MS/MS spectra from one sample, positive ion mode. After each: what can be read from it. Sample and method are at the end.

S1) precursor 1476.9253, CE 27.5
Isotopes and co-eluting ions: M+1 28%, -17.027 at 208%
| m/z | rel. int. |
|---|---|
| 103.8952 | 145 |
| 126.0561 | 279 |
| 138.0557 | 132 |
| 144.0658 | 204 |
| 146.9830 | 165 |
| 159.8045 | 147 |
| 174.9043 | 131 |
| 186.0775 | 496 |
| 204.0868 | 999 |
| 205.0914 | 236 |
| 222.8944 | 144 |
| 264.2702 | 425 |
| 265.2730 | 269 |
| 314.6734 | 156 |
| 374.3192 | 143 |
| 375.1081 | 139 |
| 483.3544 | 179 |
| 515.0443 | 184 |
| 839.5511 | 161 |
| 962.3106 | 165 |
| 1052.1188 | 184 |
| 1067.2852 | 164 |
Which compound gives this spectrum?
Fragments with one fitting formula: 144.0658 C6H10NO3+, 126.0561 C6H8NO2+. RT 12.8 min.

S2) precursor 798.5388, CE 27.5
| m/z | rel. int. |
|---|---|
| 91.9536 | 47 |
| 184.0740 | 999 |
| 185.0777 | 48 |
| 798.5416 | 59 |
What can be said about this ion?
Ion formula probably C45H78NNaO7P+. Likely class: Glycerophospholipids. (p = 0.85) The spectrum may be mixed. RT 12.8 min.

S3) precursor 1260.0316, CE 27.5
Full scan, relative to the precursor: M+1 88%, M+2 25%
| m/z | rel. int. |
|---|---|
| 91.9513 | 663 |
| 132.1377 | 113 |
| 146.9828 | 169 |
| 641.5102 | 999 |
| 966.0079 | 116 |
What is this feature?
Ion formula C78H140NaO10+; adduct and structure open. Another ion of the same compound would help confirm this. Some main peaks are unassigned, so the spectrum may be mixed. RT 12.9 min.

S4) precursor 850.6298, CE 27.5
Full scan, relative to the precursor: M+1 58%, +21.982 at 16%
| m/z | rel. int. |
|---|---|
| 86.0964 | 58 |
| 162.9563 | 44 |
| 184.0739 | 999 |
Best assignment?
Ion formula probably C49H89NO8P+. RT 12.9 min.
Peak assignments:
  m/z 184.0739 C5H15NO4P+
  m/z 86.0964 C5H12N+

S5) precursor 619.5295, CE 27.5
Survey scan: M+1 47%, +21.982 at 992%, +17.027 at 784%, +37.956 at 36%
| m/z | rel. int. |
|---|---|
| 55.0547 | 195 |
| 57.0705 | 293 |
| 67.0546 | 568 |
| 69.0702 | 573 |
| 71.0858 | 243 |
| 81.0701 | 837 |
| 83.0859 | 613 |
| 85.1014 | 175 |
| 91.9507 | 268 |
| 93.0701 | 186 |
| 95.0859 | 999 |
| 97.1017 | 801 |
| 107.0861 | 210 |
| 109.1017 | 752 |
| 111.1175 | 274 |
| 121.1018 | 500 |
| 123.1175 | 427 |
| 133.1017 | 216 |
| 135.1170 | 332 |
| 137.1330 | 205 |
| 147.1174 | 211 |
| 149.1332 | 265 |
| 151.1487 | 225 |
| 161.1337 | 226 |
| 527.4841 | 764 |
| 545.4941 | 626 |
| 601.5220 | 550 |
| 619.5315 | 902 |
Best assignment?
Ion formula probably C39H71O5+. RT 12.9 min.
Peak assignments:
  m/z 619.5315 C39H71O5+ precursor
  m/z 601.5220 C39H69O4+ (H2O lost)
  m/z 545.4941 C36H65O3+ (C3H6O2 lost)
  m/z 527.4841 C36H63O2+ (C3H8O3 lost)
  m/z 161.1337 C12H17+
  m/z 151.1487 C11H19+
  m/z 149.1332 C11H17+
  m/z 147.1174 C11H15+
  m/z 137.1330 C10H17+
  m/z 135.1170 C10H15+
  m/z 133.1017 C10H13+
  m/z 123.1175 C9H15+
  m/z 121.1018 C9H13+
  m/z 111.1175 C8H15+
  m/z 109.1017 C8H13+
  m/z 107.0861 C8H11+
  m/z 97.1017 C7H13+
  m/z 95.0859 C7H11+
  m/z 93.0701 C7H9+
  m/z 85.1014 C6H13+
  m/z 83.0859 C6H11+
  m/z 81.0701 C6H9+
  m/z 71.0858 C5H11+
  m/z 69.0702 C5H9+
  m/z 67.0546 C5H7+
  m/z 57.0705 C4H9+
  m/z 55.0547 C4H7+

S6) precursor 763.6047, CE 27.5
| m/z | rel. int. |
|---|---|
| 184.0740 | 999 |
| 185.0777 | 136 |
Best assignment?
Probably PC 34:0, C42H84NO8P, as [M+H]+. The selected precursor is its M+1 isotope peak. (p = 0.85) The spectrum may be mixed. RT 12.6 min.

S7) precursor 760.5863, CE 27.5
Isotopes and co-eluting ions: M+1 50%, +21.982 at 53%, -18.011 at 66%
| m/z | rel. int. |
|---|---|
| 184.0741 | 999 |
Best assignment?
Ion C42H83NO8P+, likely [M+H]+ of C42H82NO8P; structure open. Likely class: Glycerophospholipids. (p = 0.94). RT 12.1 min.
Peak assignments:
  m/z 184.0741 C5H15NO4P+

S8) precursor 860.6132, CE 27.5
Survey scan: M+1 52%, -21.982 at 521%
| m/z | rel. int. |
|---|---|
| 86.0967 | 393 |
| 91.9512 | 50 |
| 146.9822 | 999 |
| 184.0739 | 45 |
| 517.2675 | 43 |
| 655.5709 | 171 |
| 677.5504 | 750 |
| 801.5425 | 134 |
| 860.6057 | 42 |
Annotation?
Ion formula probably C48H88NNaO8P+. (p = 0.61). RT 12.5 min.
Peak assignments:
  m/z 801.5425 C45H79NaO8P+ (C3H9N lost)
  m/z 517.2675 C27H43NaO6P+
  m/z 146.9822 C2H5NaO4P+
  m/z 86.0967 C5H12N+

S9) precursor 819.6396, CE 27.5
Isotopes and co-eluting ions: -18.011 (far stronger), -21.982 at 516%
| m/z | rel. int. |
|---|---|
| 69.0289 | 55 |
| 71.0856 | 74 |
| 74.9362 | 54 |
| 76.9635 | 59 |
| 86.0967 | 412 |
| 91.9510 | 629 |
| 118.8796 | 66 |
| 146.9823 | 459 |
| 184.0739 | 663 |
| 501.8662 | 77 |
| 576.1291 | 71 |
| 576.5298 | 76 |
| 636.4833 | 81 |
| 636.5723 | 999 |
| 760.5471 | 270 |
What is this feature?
Probably SM 41:3;O2, C46H89N2O6P, as [M+Na]+. Another ion of the same compound would help confirm this. (p = 0.88). RT 11.9 min.
Peak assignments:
  m/z 146.9823 C2H5NaO4P+
  m/z 86.0967 C5H12N+
  m/z 71.0856 C5H11+

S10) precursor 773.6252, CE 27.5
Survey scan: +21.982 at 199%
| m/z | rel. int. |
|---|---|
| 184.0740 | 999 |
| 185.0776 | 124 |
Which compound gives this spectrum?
Probably PC O-36:2, C44H86NO7P, as [M+H]+. The selected precursor is its M+1 isotope peak. (p = 0.83). RT 12.1 min.

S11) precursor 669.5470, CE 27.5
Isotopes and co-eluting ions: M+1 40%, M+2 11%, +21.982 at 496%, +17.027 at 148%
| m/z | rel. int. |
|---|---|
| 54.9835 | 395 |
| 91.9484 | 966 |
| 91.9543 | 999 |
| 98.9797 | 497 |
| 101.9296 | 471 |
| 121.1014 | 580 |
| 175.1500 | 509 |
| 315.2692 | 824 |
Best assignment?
Ion formula probably C43H73O5+. Some main peaks are unassigned, so the spectrum may be mixed. RT 12.3 min.

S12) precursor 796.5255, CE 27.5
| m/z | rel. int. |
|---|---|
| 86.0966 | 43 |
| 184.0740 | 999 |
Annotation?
Probably PC 34:2, C42H80NO8P, as [M+K]+. Another ion of the same compound would help confirm this. (p = 0.87) The spectrum may be mixed. RT 12.4 min.
Peak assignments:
  m/z 86.0966 C5H12N+

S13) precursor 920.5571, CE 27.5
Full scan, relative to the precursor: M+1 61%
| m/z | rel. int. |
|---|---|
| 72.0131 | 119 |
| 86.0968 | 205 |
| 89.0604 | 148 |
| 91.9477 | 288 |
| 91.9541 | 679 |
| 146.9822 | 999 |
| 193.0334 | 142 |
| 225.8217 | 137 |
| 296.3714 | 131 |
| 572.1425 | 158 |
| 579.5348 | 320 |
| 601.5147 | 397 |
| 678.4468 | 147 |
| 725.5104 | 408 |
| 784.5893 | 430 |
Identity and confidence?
Fragments with one fitting formula: 89.0604 C4H9O2+, 86.0968 C5H12N+. RT 12.7 min.

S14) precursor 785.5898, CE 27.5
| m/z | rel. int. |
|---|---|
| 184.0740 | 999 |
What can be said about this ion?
Ion formula probably C42H84NNaO8P+. The selected precursor is its M+1 isotope peak. (p = 0.69) The spectrum may be mixed. RT 12.6 min.

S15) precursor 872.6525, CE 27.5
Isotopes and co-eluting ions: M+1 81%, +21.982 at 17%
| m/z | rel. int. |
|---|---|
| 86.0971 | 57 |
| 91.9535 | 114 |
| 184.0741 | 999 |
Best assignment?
Probably PC O-44:8, C52H90NO7P, as [M+H]+. This scan alone may not settle the call. (p = 0.77). RT 12.0 min.
Peak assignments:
  m/z 184.0741 C5H15NO4P+
  m/z 86.0971 C5H12N+

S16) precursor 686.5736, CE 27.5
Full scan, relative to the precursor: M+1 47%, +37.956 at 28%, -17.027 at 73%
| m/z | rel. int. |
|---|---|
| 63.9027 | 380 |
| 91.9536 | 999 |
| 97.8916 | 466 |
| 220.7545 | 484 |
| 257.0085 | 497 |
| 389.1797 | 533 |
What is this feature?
Reads as inorganic or metal-containing ion. (p = 0.65). RT 12.2 min.

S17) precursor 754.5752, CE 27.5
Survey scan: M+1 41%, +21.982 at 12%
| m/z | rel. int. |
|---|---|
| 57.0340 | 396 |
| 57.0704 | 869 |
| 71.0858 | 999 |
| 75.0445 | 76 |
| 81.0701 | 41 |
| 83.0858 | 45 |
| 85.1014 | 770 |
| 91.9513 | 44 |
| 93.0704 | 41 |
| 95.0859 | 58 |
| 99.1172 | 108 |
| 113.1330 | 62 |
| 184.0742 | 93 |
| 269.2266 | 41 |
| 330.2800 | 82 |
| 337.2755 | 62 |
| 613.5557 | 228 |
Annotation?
Ion formula probably C43H81NO7P+. Likely class: Glycerophospholipids. (p = 0.86). RT 12.8 min.
Peak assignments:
  m/z 613.5557 C41H73O3+
  m/z 337.2755 C21H37O3+
  m/z 330.2800 C22H36NO+
  m/z 269.2266 C20H29+
  m/z 184.0742 C5H15NO4P+
  m/z 113.1330 C8H17+
  m/z 99.1172 C7H15+
  m/z 95.0859 C7H11+
  m/z 93.0704 C7H9+
  m/z 85.1014 C6H13+
  m/z 83.0858 C6H11+
  m/z 81.0701 C6H9+
  m/z 75.0445 C3H7O2+
  m/z 71.0858 C5H11+
  m/z 57.0704 C4H9+
  m/z 57.0340 C3H5O+

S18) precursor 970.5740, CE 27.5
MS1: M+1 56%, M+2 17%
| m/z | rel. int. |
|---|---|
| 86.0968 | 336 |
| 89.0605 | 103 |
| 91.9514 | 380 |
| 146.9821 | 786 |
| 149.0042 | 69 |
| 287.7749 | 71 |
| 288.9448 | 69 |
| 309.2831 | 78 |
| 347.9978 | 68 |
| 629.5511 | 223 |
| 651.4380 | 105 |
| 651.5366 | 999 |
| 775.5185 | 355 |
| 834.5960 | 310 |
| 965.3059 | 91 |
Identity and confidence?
Fragments with one fitting formula: 89.0605 C4H9O2+, 86.0968 C5H12N+. RT 11.8 min.

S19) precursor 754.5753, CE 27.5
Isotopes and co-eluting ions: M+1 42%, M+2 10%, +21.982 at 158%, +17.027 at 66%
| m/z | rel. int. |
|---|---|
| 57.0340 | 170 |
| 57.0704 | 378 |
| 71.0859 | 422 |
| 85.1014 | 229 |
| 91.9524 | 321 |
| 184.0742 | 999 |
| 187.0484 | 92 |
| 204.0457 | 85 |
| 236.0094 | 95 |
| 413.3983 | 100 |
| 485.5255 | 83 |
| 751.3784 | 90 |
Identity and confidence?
Ion formula C43H81NO7P+; adduct and structure open. Likely class: Glycerophospholipids. This scan alone may not settle the call. (p = 0.98). RT 12.1 min.
Peak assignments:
  m/z 413.3983 C26H53O3+
  m/z 184.0742 C5H15NO4P+
  m/z 85.1014 C6H13+
  m/z 71.0859 C5H11+
  m/z 57.0704 C4H9+
  m/z 57.0340 C3H5O+

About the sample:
Sample origin: Mus musculus
MS platform: Thermo Q Exactive Orbitrap
Sample: material: blood plasma; treatment: dimethyl fumarate; medium: control diet; chromatography: Reversed phase; Thermo Acclaim C30 (150 x 2.1mm,3um); sample source: Plasma; diet: ctrl
Title: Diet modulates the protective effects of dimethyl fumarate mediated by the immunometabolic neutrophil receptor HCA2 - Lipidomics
